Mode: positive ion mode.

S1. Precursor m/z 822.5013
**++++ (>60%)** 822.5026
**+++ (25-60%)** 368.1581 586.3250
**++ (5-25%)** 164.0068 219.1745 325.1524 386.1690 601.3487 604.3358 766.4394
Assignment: Ion C48H69N3NaO7+, likely [M+Na]+ of C48H69N3O7; structure open. Elutes at 13.6 min.
Assigned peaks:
822.5026: C48H69N3NaO7+ (precursor)
766.4394: C44H61N3NaO7+ loss of C4H8
601.3487: C36H50NaO6+
386.1690: C18H25N3NaO5+
368.1581: C18H23N3NaO4+
325.1524: C17H22N2NaO3+
219.1745: C15H23O+
164.0068: C4H3N3NaO3+
Possible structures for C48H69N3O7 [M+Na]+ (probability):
CC(C)(C)c1cc(Cn2c(=O)n(Cc3cc(C(C)(C)C)c(O)c(C(C)(C)C)c3)c(=O)n(Cc3cc(C(C)(C)C)c(O)c(C(C)(C)CO)c3)c2=O)cc(C(C)(C)C)c1O (in silico): 0.07
CC(C)(C)c1cc(Cn2c(=O)n(Cc3cc(C(C)(C)C)c(O)c(C(C)(C)C)c3)c(=O)n(C(O)c3cc(C(C)(C)C)c(O)c(C(C)(C)C)c3)c2=O)cc(C(C)(C)C)c1O (in silico): 0.04
CC(C)(C)c1cc(Cn2c(=O)n(Cc3cc(C(C)(C)C)c(O)c(C(C)(C)C)c3)c(=O)n(Cc3cc(C(C)(C)C)c(O)c(C(C)(C)C)c3O)c2=O)cc(C(C)(C)C)c1O (in silico): 0.04
none of these: 0.85

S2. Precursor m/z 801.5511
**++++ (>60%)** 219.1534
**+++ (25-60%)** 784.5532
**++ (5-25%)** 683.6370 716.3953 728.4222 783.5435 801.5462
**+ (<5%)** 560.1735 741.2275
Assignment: Best ion formula, uncertain: C48H73N4O6+. A better scan would help confirm this. Some main peaks are unassigned, so the spectrum may be mixed. Elutes at 14.5 min.

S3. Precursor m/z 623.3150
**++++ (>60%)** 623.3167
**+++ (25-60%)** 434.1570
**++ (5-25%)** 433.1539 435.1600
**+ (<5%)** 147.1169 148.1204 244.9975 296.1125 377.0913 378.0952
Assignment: Best ion formula, uncertain: C33H51O7P2+. What was isolated is the M+2 isotope of that ion. Elutes at 12.2 min.

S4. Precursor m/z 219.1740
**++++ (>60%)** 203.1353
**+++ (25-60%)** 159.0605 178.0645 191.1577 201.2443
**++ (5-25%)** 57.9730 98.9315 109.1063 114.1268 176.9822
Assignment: Best ion formula, uncertain: C15H23O+. A better scan would help confirm this. Some main peaks are unassigned, so the spectrum may be mixed. Elutes at 14.6 min.

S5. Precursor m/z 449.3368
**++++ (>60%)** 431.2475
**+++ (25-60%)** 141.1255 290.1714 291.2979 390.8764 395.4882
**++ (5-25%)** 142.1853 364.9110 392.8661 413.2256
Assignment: Best ion formula, uncertain: C26H45N2O4+. A better scan would help confirm this. Some main peaks are unassigned, so the spectrum may be mixed. Elutes at 13.5 min.

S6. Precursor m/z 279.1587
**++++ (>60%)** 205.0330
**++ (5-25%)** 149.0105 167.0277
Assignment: Best ion formula, uncertain: C16H23O4+. A better scan would help confirm this. Some main peaks are unassigned, so the spectrum may be mixed. Elutes at 11.5 min.

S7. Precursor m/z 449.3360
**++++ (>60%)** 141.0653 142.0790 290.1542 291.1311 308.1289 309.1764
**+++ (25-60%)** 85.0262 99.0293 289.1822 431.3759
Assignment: Best ion formula, uncertain: C26H45N2O4+. Some main peaks are unassigned, so the spectrum may be mixed. Elutes at 14.7 min.

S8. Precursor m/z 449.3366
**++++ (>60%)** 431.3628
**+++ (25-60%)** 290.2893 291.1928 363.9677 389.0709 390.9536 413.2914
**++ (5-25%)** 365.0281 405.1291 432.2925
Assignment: Best ion formula, uncertain: C26H45N2O4+. A better scan would help confirm this. Elutes at 13.8 min.

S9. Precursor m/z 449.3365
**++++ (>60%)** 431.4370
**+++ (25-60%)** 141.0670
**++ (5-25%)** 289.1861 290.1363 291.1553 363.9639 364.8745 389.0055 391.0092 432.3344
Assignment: Best ion formula, uncertain: C26H45N2O4+. A better scan would help confirm this. Elutes at 13.1 min.

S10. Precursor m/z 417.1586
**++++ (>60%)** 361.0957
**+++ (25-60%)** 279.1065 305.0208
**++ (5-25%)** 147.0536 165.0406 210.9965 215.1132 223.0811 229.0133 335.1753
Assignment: [M+H]+ of C19H30O6P2; best candidate, uncertain: CC(C)(C)c1ccc(OP2OCC3(COP(O)OC3)CO2)c(C(C)(C)C)c1. A better scan would help confirm this. Elutes at 12.5 min.
Assigned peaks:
361.0957: C15H23O6P2+ loss of C4H8
Possible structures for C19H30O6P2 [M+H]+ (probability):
CC(C)(C)c1ccc(OP2OCC3(COP(O)OC3)CO2)c(C(C)(C)C)c1: 0.53
none of these: 0.47

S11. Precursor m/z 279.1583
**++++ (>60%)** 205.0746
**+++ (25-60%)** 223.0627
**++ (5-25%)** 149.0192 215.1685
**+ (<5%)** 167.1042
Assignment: The ion is C16H23O4+. A better scan would help confirm this. Some main peaks are unassigned, so the spectrum may be mixed. Elutes at 12.2 min.

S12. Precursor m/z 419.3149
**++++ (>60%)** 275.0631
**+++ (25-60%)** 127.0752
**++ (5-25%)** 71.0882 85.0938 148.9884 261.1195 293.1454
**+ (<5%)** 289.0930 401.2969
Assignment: Best ion formula, uncertain: C26H43O4+. A better scan would help confirm this. Some main peaks are unassigned, so the spectrum may be mixed. Elutes at 13.9 min.

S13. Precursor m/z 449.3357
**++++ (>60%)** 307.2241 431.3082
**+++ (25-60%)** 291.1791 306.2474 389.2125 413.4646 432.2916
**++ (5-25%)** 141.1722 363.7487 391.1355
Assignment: Best ion formula, uncertain: C26H45N2O4+. A better scan would help confirm this. Elutes at 11.3 min.

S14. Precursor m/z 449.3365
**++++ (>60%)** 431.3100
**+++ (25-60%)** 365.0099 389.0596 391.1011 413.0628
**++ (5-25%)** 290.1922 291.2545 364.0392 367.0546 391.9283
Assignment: Best ion formula, uncertain: C26H45N2O4+. A better scan would help confirm this. Some main peaks are unassigned, so the spectrum may be mixed. Elutes at 12.4 min.

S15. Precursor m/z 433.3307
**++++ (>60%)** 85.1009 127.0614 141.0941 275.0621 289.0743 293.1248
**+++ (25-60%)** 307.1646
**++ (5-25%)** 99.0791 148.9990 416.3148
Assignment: Best ion formula, uncertain: C27H45O4+. A better scan would help confirm this. Some main peaks are unassigned, so the spectrum may be mixed. Elutes at 14.0 min.

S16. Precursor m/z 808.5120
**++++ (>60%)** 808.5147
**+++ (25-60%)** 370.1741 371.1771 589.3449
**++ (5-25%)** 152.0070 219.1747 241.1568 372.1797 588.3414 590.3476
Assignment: Best ion formula, uncertain: C48H69N3NaO6+. What was isolated is the M+2 isotope of that ion. Elutes at 14.2 min.

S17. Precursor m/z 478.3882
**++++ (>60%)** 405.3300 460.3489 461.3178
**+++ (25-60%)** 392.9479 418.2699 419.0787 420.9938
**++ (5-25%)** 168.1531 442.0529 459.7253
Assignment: Best ion formula, uncertain: C29H52NO4+. Some main peaks are unassigned, so the spectrum may be mixed. Elutes at 11.6 min.

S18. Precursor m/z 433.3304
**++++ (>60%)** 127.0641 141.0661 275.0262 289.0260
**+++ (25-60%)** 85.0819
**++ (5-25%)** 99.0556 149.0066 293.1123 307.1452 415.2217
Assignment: Best ion formula, uncertain: C27H45O4+. A better scan would help confirm this. Some main peaks are unassigned, so the spectrum may be mixed. Elutes at 14.4 min.

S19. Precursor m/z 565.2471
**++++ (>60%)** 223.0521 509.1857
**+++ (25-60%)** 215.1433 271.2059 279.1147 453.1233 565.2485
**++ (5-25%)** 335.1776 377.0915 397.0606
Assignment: Best ion formula, uncertain: C29H43O7P2+. Elutes at 12.0 min.
Assigned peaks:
565.2485: C29H43O7P2+ (precursor)
509.1857: C25H35O7P2+ loss of C4H8
453.1233: C21H27O7P2+ loss of C8H16
397.0606: C17H19O7P2+ loss of C12H24
377.0915: C15H23O7P2+ loss of C14H20
335.1776: C19H28O3P+
279.1147: C15H20O3P+
271.2059: C19H27O+
223.0521: C11H12O3P+
215.1433: C15H19O+

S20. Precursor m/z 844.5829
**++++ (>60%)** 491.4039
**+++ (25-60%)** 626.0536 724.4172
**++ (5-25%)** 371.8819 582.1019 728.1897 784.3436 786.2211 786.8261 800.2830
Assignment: Best ion formula, uncertain: C49H83NO8P+. A better scan would help confirm this. Elutes at 14.2 min.

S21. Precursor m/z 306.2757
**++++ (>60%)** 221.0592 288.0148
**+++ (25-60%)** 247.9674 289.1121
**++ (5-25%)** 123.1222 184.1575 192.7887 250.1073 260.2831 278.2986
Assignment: Best ion formula, uncertain: C18H37NNaO+. This ion alone may not settle the call. Elutes at 11.4 min.

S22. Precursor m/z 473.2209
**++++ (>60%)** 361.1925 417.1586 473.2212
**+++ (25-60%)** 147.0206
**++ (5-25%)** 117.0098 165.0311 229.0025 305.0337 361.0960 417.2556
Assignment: Precursor loses C4H8 to 417.1586. Elutes at 12.5 min.

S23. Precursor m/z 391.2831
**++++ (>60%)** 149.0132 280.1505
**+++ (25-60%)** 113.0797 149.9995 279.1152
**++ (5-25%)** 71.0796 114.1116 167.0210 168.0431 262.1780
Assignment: Best ion formula, uncertain: C24H39O4+. A better scan would help confirm this. Some main peaks are unassigned, so the spectrum may be mixed. Elutes at 11.4 min.

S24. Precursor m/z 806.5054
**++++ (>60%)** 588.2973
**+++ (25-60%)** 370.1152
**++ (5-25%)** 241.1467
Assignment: Ion C48H69N3NaO6+, likely [M+Na]+ of C48H69N3O6; structure open. Class: Benzene and substituted derivatives. A better scan would help confirm this. Elutes at 14.3 min.
Assigned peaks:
370.1152: C20H17N3NaO3+
Possible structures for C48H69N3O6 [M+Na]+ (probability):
Irganox 3114, CC(C)(C)c1cc(Cn2c(=O)n(Cc3cc(C(C)(C)C)c(O)c(C(C)(C)C)c3)c(=O)n(Cc3cc(C(C)(C)C)c(O)c(C(C)(C)C)c3)c2=O)cc(C(C)(C)C)c1O: 0.30
none of these: 0.70

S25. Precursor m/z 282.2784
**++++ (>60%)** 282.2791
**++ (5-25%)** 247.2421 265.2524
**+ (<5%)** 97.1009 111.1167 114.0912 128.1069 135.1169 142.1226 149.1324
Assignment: Tentatively the lipid FA 18:1 amide (C18H35NO, [M+H]+). Elutes at 11.3 min.
Assigned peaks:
282.2791: C18H36NO+ (precursor)
265.2524: C18H33O+ loss of NH3
247.2421: C18H31+ loss of H2O + NH3
149.1324: C11H17+ loss of C7H19NO
142.1226: C8H16NO+ loss of C10H20
135.1169: C10H15+ loss of C8H21NO
128.1069: C7H14NO+ loss of C11H22
114.0912: C6H12NO+ loss of C12H24
111.1167: C8H15+ loss of C10H21NO
97.1009: C7H13+ loss of C11H23NO

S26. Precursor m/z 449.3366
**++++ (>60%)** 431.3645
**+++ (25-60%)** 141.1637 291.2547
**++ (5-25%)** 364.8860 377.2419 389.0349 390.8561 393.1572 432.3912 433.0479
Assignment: Best ion formula, uncertain: C26H45N2O4+. A better scan would help confirm this. Some main peaks are unassigned, so the spectrum may be mixed. Elutes at 11.8 min.

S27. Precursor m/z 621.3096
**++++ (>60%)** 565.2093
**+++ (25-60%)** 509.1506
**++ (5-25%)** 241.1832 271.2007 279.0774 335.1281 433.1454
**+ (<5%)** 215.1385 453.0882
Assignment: The ion is C33H51O7P2+. A better scan would help confirm this. Some main peaks are unassigned, so the spectrum may be mixed. Elutes at 12.5 min.

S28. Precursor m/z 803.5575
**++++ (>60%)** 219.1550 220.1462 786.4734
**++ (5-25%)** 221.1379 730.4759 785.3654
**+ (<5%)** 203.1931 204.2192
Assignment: Best ion formula, uncertain: C48H73N4O6+. What was isolated is the M+2 isotope of that ion. Elutes at 14.4 min.

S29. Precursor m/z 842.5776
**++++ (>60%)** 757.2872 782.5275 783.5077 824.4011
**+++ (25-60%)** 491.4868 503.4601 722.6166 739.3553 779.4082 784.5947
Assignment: Best ion formula, uncertain: C50H76N5O6+. This ion alone may not settle the call. Elutes at 14.5 min.

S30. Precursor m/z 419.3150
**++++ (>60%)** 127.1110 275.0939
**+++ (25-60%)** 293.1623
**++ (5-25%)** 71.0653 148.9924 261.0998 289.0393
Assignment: Ion C26H43O4+, likely [M+H]+ of C26H42O4; structure open. Some main peaks are unassigned, so the spectrum may be mixed. Elutes at 13.3 min.

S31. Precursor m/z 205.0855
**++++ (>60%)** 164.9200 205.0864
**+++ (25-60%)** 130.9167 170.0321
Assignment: Best ion formula, uncertain: C12H13O3+. Elutes at 14.4 min.

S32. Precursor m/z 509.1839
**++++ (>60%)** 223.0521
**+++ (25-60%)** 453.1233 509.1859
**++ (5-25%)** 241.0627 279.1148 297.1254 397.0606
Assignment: Likely metal adduct ion. Elutes at 12.1 min.

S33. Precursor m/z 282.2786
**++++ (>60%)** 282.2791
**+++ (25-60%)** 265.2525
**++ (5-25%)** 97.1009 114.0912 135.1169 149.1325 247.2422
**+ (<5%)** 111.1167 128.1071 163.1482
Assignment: Tentatively the lipid FA 18:1 amide (C18H35NO, [M+H]+). Elutes at 11.9 min.
Assigned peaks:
282.2791: C18H36NO+ (precursor)
265.2525: C18H33O+ loss of NH3
247.2422: C18H31+ loss of H2O + NH3
149.1325: C11H17+ loss of C7H19NO
135.1169: C10H15+ loss of C8H21NO
128.1071: C7H14NO+ loss of C11H22
114.0912: C6H12NO+ loss of C12H24
111.1167: C8H15+ loss of C10H21NO
97.1009: C7H13+ loss of C11H23NO

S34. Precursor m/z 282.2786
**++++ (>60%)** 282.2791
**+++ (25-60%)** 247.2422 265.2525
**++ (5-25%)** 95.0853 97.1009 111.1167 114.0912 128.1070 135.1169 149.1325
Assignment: Tentatively the lipid FA 18:1 amide (C18H35NO, [M+H]+). Elutes at 12.3 min.
Assigned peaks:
282.2791: C18H36NO+ (precursor)
265.2525: C18H33O+ loss of NH3
247.2422: C18H31+ loss of H2O + NH3
149.1325: C11H17+ loss of C7H19NO
135.1169: C10H15+ loss of C8H21NO
128.1070: C7H14NO+ loss of C11H22
114.0912: C6H12NO+ loss of C12H24
111.1167: C8H15+ loss of C10H21NO
97.1009: C7H13+ loss of C11H23NO
95.0853: C7H11+ loss of C11H25NO

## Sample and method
Species: Homo sapiens
Method: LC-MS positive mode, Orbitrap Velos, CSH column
Extract: modified Folch chloroform/methanol
Material: plasma
Project: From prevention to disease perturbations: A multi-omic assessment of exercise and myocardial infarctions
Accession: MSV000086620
